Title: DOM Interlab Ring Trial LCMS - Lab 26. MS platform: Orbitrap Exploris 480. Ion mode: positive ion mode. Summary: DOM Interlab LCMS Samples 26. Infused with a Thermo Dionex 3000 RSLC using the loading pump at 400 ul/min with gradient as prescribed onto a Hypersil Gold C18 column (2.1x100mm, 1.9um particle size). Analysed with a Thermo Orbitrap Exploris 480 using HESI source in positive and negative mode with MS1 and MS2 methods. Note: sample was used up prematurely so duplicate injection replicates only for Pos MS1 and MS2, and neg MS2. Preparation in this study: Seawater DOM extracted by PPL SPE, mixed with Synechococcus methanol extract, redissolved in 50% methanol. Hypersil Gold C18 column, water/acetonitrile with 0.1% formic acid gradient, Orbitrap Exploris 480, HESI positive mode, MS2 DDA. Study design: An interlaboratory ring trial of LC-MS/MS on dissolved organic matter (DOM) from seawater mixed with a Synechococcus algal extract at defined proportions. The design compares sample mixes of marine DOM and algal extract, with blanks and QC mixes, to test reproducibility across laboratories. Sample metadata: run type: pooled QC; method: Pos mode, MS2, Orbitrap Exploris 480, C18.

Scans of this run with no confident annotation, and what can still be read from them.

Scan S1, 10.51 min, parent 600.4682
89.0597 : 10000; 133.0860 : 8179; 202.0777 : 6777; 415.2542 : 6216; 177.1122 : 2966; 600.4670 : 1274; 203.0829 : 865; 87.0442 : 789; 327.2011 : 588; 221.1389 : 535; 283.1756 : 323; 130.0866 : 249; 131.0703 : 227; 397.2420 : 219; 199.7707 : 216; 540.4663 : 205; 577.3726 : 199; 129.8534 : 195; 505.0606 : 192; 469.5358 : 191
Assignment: Tentatively Polidocanol, CCCCCCCCCCCCOCCOCCOCCOCCOCCOCCOCCOCCOCCO or a related isomer (C30H62O10, [M+NH4]+). Class: Organooxygen compounds.
Peak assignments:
600.4670: C30H66NO10+ (precursor)
415.2542: C18H39O10+
327.2011: C14H31O8+
221.1389: C10H21O5+
177.1122: C8H17O4+
133.0860: C6H13O3+
89.0597: C4H9O2+
87.0442: C4H7O2+
Chance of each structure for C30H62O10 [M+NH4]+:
Polidocanol, CCCCCCCCCCCCOCCOCCOCCOCCOCCOCCOCCOCCOCCO (0.55)
something else (0.45)

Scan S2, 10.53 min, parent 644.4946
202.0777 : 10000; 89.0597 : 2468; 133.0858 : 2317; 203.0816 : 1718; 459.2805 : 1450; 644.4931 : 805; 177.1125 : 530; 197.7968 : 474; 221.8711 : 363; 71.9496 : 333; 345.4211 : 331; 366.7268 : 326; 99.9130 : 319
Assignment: Ion formula C32H70NO11+; adduct and structure open.

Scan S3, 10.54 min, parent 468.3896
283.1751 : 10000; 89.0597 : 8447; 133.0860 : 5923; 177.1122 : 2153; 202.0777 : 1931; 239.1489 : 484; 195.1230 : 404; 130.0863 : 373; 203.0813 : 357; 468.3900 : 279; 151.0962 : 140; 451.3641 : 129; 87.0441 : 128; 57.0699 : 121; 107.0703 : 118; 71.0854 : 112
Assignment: Ion C24H54NO7+, likely [M+NH4]+ of C24H50O7; structure open. Class: Organooxygen compounds.
Peak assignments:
468.3900: C24H54NO7+ (precursor)
283.1751: C12H27O7+
239.1489: C10H23O6+
195.1230: C8H19O5+
Chance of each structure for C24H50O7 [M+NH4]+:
Hexaethylene glycol monododecyl ether, CCCCCCCCCCCCOCCOCCOCCOCCOCCOCCO (0.38)
CCCCCCCCCCC(C)OCCOCCOCCOCCOCCOCCO (in silico) (0.05)
something else (0.57)

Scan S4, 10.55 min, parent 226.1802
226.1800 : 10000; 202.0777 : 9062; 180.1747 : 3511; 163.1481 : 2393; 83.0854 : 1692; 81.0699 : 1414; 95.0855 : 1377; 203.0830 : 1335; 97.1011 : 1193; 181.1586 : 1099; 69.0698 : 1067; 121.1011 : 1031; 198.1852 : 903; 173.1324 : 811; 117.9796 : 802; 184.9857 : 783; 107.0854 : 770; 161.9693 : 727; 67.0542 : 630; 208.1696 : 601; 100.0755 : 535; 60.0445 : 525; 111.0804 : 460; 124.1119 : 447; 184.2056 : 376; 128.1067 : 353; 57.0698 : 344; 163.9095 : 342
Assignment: Ion formula C13H24NO2+; adduct and structure open.
Peak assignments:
226.1800: C13H24NO2+ (precursor)
208.1696: C13H22NO+ loss of H2O
198.1852: C12H24NO+ loss of CO
181.1586: C12H21O+ loss of CH3NO
180.1747: C12H22N+ loss of CH2O2
173.1324: C13H17+ loss of 2 H2O + NH3
163.1481: C12H19+ loss of CH5NO2
124.1119: C8H14N+
121.1011: C9H13+
111.0804: C7H11O+
107.0854: C8H11+
100.0755: C5H10NO+
97.1011: C7H13+
95.0855: C7H11+
83.0854: C6H11+
81.0699: C6H9+
69.0698: C5H9+
67.0542: C5H7+
60.0445: C2H6NO+

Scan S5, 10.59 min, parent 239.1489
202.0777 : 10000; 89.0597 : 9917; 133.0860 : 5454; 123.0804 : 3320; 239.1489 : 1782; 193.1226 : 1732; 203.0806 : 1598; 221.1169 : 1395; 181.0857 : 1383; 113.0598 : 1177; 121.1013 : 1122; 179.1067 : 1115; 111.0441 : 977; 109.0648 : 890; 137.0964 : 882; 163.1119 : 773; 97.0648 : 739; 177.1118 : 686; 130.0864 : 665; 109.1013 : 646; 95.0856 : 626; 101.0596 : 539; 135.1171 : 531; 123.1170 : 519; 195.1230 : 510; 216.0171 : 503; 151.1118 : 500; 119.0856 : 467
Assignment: Ion formula C10H23O6+; adduct and structure open. Possibly formed in the source.
Peak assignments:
239.1489: C10H23O6+ (precursor)
195.1230: C8H19O5+ loss of C2H4O
177.1118: C8H17O4+ loss of C2H6O2
137.0964: C9H13O+
133.0860: C6H13O3+
123.1170: C9H15+
121.1013: C9H13+
119.0856: C9H11+
113.0598: C6H9O2+
111.0441: C6H7O2+
109.1013: C8H13+
109.0648: C7H9O+
101.0596: C5H9O2+
97.0648: C6H9O+
95.0856: C7H11+
89.0597: C4H9O2+

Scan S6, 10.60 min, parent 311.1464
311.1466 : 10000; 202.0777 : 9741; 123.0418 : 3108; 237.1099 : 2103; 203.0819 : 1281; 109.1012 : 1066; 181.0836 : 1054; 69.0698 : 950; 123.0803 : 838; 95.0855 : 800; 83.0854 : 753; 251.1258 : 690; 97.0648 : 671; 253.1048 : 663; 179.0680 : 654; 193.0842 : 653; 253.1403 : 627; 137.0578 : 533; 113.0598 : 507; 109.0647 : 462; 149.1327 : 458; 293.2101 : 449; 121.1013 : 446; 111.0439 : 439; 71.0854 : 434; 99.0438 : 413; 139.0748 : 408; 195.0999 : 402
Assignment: Ion formula probably C14H24NaO6+.

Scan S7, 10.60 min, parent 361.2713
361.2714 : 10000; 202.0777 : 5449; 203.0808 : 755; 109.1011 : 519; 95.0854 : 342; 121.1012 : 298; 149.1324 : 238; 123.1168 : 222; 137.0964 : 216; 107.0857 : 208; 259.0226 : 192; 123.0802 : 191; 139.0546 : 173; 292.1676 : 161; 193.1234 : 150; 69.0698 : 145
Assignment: Ion formula C21H38NaO3+; adduct and structure open. Another ion of the same compound would help confirm this.

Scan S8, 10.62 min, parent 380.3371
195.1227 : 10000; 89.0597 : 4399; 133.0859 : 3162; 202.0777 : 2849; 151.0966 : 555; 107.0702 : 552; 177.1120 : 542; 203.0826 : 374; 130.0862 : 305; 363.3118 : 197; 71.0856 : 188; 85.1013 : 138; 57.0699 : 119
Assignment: Tentatively 3,6,9,12-Tetraoxatetracosan-1-ol, CCCCCCCCCCCCOCCOCCOCCOCCO or a related isomer (C20H42O5, [M+NH4]+). Class: Organooxygen compounds.
Peak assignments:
195.1227: C8H19O5+
151.0966: C6H15O4+
107.0702: C4H11O3+
Chance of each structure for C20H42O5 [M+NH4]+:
3,6,9,12-Tetraoxatetracosan-1-ol, CCCCCCCCCCCCOCCOCCOCCOCCO (0.68)
2-[2-[2-(2-dodecan-2-yloxyethoxy)ethoxy]ethoxy]ethanol, CCCCCCCCCCC(C)OCCOCCOCCOCCO (0.09)
2-[2-[2-(2-dodecan-3-yloxyethoxy)ethoxy]ethoxy]ethanol, CCCCCCCCCC(CC)OCCOCCOCCOCCO (0.06)
something else (0.17)

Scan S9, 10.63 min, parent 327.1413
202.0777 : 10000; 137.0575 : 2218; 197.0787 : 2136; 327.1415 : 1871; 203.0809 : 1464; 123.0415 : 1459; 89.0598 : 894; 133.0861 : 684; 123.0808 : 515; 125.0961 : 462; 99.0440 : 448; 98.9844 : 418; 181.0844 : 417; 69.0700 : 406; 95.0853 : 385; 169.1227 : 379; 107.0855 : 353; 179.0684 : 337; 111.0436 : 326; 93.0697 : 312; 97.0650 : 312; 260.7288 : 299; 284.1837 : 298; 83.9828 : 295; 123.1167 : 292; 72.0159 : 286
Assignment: Ion formula probably C14H24NaO7+.

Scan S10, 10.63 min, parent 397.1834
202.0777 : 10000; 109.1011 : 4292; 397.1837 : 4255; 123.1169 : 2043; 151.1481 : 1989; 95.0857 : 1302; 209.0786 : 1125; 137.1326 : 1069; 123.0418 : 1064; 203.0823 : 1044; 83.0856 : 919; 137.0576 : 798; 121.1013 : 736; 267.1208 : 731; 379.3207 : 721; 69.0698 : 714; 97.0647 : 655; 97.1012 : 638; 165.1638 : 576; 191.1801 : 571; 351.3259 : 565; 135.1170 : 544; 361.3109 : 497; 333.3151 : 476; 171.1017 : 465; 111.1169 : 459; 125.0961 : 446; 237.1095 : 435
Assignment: Ion formula probably C18H30NaO8+. This scan alone may not settle the call.
Peak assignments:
397.1837: C18H30NaO8+ (precursor)
267.1208: C12H20NaO5+
237.1095: C11H18NaO4+
209.0786: C9H14NaO4+
191.1801: C14H23+
171.1017: C9H15O3+
165.1638: C12H21+
151.1481: C11H19+
137.1326: C10H17+
137.0576: C6H10NaO2+
135.1170: C10H15+
125.0961: C8H13O+
123.1169: C9H15+
123.0418: C5H8NaO2+
121.1013: C9H13+
111.1169: C8H15+
109.1011: C8H13+
97.1012: C7H13+
97.0647: C6H9O+
95.0857: C7H11+
83.0856: C6H11+
69.0698: C5H9+

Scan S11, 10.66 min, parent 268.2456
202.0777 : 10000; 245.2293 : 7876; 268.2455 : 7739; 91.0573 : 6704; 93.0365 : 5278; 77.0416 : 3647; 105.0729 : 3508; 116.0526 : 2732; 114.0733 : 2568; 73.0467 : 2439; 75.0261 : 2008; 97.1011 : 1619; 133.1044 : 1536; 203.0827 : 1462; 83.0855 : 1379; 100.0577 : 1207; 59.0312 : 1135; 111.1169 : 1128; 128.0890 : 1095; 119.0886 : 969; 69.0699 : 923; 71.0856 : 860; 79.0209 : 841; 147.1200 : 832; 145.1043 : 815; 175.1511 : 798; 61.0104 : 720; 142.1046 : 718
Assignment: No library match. Formula: undetermined.

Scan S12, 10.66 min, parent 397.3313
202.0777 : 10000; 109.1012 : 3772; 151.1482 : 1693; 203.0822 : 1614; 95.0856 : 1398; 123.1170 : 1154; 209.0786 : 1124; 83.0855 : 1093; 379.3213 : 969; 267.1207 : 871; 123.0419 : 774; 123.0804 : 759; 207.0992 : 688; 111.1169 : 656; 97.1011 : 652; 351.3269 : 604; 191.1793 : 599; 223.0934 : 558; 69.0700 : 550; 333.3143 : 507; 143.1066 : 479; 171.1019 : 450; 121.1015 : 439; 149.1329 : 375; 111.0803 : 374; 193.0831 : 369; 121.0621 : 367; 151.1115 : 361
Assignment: Ion C24H45O4+, likely [M+H]+ of C24H44O4; structure open.

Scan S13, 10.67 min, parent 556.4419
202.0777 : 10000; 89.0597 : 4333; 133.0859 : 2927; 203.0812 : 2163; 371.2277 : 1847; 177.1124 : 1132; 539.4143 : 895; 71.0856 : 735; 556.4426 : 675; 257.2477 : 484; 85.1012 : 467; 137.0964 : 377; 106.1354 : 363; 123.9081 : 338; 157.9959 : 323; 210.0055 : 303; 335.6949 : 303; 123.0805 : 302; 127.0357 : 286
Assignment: Ion formula C28H62NO9+; adduct and structure open.

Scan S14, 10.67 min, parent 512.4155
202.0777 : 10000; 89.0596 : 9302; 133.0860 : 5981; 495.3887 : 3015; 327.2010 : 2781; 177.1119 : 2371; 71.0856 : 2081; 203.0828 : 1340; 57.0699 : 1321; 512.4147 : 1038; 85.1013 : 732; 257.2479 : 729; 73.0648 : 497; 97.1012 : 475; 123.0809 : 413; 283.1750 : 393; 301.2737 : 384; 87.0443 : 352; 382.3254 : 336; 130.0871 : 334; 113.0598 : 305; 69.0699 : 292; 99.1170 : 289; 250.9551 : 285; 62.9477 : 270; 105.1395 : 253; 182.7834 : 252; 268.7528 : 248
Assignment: Ion formula C26H58NO8+; adduct and structure open. Class: Organooxygen compounds.
Peak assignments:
512.4147: C26H58NO8+ (precursor)
495.3887: C26H55O8+ loss of NH3
327.2010: C14H31O8+
257.2479: C16H33O2+
177.1119: C8H17O4+
133.0860: C6H13O3+
97.1012: C7H13+
89.0596: C4H9O2+
85.1013: C6H13+
73.0648: C4H9O+
71.0856: C5H11+
57.0699: C4H9+

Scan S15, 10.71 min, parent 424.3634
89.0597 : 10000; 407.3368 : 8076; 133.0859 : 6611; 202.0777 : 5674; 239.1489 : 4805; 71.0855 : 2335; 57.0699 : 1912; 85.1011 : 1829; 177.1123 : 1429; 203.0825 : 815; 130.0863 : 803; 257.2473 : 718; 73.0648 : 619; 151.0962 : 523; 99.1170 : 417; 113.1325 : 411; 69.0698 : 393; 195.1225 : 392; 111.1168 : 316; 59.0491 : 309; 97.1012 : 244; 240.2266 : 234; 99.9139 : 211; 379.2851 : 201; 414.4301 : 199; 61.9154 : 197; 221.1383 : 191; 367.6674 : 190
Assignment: Likely Laureth-5, CCCCCCCCCCCCOCCOCCOCCOCCOCCO or a close isomer (C22H46O6, [M+NH4]+). Class: Organooxygen compounds.
Peak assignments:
407.3368: C22H47O6+ loss of NH3
239.1489: C10H23O6+
151.0962: C6H15O4+
113.1325: C8H17+
99.1170: C7H15+
85.1011: C6H13+
73.0648: C4H9O+
71.0855: C5H11+
57.0699: C4H9+
Chance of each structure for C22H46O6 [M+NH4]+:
Laureth-5, CCCCCCCCCCCCOCCOCCOCCOCCOCCO (0.73)
something else (0.27)

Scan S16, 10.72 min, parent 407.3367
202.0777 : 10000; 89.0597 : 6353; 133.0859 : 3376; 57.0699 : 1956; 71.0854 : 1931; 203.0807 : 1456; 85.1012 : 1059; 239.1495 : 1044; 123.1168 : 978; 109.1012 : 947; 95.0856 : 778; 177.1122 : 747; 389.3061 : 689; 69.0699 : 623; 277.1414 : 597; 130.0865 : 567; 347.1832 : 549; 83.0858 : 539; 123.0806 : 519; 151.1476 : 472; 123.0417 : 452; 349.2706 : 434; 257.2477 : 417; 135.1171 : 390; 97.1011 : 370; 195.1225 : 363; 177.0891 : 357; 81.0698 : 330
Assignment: Ion C22H47O6+, likely [M+H]+ of C22H46O6; structure open. Class: Organooxygen compounds.
Peak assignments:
257.2477: C16H33O2+
239.1495: C10H23O6+
151.1476: C11H19+
123.1168: C9H15+
109.1012: C8H13+
95.0856: C7H11+
85.1012: C6H13+
83.0858: C6H11+
71.0854: C5H11+
69.0699: C5H9+
57.0699: C4H9+
Chance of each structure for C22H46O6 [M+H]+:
Laureth-5, CCCCCCCCCCCCOCCOCCOCCOCCOCCO (0.17)
something else (0.83)

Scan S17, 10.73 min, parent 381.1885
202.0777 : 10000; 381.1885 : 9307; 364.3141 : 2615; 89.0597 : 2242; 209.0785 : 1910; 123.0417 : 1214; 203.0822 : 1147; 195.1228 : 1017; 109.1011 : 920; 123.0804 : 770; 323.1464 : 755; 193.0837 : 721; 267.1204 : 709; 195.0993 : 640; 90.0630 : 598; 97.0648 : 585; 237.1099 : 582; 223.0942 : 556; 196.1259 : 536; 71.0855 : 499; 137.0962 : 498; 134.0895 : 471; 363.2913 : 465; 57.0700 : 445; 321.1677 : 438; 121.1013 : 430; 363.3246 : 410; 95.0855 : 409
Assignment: Ion formula probably C18H30NaO7+.

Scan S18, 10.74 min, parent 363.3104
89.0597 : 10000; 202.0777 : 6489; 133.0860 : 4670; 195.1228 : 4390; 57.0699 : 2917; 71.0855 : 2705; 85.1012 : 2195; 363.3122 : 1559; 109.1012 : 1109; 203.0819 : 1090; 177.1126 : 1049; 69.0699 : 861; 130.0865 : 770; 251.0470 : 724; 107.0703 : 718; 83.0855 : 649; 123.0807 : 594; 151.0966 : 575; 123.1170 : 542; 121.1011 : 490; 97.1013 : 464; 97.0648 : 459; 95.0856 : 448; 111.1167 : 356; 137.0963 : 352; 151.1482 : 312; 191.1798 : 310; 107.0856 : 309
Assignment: Tentatively 3,6,9,12-Tetraoxatetracosan-1-ol, CCCCCCCCCCCCOCCOCCOCCOCCO or a related isomer (C20H42O5, [M+H]+).
Peak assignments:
363.3122: C20H43O5+ (precursor)
195.1228: C8H19O5+
151.0966: C6H15O4+
123.1170: C9H15+
121.1011: C9H13+
109.1012: C8H13+
107.0703: C4H11O3+
97.1013: C7H13+
97.0648: C6H9O+
95.0856: C7H11+
85.1012: C6H13+
83.0855: C6H11+
71.0855: C5H11+
69.0699: C5H9+
57.0699: C4H9+
Chance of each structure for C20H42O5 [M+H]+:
3,6,9,12-Tetraoxatetracosan-1-ol, CCCCCCCCCCCCOCCOCCOCCOCCO (0.62)
2-[2-[2-[2-(3-methylundecoxy)ethoxy]ethoxy]ethoxy]ethanol, CCCCCCCCC(C)CCOCCOCCOCCOCCO (0.04)
something else (0.34)

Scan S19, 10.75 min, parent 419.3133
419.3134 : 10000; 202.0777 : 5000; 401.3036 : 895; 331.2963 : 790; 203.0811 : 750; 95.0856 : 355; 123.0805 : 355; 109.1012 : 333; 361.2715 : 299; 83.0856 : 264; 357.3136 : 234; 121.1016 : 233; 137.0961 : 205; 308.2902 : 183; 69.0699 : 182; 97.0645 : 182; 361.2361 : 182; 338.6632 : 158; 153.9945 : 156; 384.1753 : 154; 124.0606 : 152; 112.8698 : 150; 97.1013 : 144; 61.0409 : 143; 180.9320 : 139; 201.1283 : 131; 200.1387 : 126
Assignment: Ion formula C24H44NaO4+; adduct and structure open. Another ion of the same compound would help confirm this.
